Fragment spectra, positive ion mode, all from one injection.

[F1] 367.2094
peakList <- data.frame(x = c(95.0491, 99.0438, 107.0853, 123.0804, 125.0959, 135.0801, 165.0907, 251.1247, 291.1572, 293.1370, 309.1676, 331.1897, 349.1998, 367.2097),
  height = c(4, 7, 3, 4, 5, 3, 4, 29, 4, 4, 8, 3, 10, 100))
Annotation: Likely magnesium adduct ion: MgC16H36O5Cl+. Estimated probability 0.67. It comes off at 3.6 min.

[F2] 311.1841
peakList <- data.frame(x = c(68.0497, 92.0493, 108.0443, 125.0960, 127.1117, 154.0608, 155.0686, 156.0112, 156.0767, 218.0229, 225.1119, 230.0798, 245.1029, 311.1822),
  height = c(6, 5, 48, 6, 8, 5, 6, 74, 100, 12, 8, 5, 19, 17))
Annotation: Tentative composition C17H27O5+. This scan alone may not settle the call. It comes off at 3.6 min.

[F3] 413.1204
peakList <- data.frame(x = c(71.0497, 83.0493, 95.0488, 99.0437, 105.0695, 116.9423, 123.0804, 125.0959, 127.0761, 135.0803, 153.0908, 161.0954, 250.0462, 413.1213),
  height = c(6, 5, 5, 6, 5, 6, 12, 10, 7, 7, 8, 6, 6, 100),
  ann = c("C4H7O+", "C5H7O+", "C6H7O+", "C5H7O2+", "C8H9+", NA, "C8H11O+", "C8H13O+", "C7H11O2+", "C9H11O+", "C9H13O2+", "C11H13O+", "C12H10O6+•", "C20H22NaO8+ precursor"))
Annotation: Tentative composition C20H22NaO8+. Another ion of the same compound would help confirm this. Estimated probability 0.51. It comes off at 3.6 min.

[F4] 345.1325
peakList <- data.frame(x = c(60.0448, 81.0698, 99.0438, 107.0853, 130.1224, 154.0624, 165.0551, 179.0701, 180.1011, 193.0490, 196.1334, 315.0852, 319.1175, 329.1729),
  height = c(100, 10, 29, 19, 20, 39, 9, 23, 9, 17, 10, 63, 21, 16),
  ann = c(NA, "C6H9+", "C5H7O2+", "C8H11+", NA, "C8H10O3+•", "C9H9O3+", "C10H11O3+", NA, "C10H9O4+", NA, "C17H15O6+ (C2H6 lost)", "C17H19O6+ (C2H2 lost)", NA))
Annotation: Ion formula C19H21O6+; adduct and structure open. This scan alone may not settle the call. Estimated probability 0.94. It comes off at 3.6 min.

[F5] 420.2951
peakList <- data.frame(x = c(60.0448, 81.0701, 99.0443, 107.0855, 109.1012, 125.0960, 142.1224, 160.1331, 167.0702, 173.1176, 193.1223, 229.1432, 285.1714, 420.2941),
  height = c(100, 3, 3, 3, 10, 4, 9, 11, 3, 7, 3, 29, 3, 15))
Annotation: Ranked ion formulas (unconfirmed): C21H42NO7+ (91% of fragment height). If C21H42NO7+: fragment formulas: 229.1432 C12H21O4+, 173.1176 C9H17O3+, 160.1331 C8H18NO2+, 125.0960 C8H13O+, 109.1012 C8H13+. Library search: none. It comes off at 3.6 min.

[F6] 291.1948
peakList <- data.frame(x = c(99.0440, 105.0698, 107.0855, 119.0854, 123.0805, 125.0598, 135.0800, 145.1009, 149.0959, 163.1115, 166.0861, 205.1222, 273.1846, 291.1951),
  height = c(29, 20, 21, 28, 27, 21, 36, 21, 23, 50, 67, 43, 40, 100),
  ann = c("C5H7O2+", "C8H9+", "C8H11+", "C9H11+", "C8H11O+", "C7H9O2+", "C9H11O+", "C11H13+", "C10H13O+", "C11H15O+", NA, "C13H17O2+ (C5H10O lost)", "C18H25O2+ (H2O lost)", "C18H27O3+ precursor"))
Annotation: Ion formula C18H27O3+; adduct and structure open. Estimated probability 0.99. It comes off at 3.6 min.

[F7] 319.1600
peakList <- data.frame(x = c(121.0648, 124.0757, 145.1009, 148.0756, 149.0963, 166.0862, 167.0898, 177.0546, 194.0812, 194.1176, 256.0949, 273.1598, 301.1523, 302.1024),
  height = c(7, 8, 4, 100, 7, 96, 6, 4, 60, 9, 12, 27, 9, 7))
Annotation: Small ions: 124.0757 C7H10NO+. Ranked ion formulas (unconfirmed): C12H23N4O6+ (85% of fragment height). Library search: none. It comes off at 3.6 min.

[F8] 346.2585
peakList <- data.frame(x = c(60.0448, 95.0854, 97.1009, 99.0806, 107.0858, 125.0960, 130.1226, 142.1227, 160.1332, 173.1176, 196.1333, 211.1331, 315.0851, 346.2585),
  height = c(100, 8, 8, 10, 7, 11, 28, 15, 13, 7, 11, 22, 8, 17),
  ann = c("C2H6NO+", "C7H11+", "C7H13+", "C6H11O+", "C8H11+", "C8H13O+", "C7H16NO+", "C8H16NO+", "C8H18NO2+", "C9H17O3+", NA, NA, NA, "C18H36NO5+ precursor"))
Annotation: Ion C18H36NO5+, likely [M+H]+ of C18H35NO5; structure open. This scan alone may not settle the call. Estimated probability 0.71. It comes off at 3.6 min.

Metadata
Organism: Homo sapiens
Acquired on: Q Exactive
Sample metadata: method: C18 reverse phase, positive mode, Q Exactive; treatment: sleep restriction/sleep loss; time: visit 2; extract: ethanol-water (9:1); material: stool
Project: ONR Primary - Stool
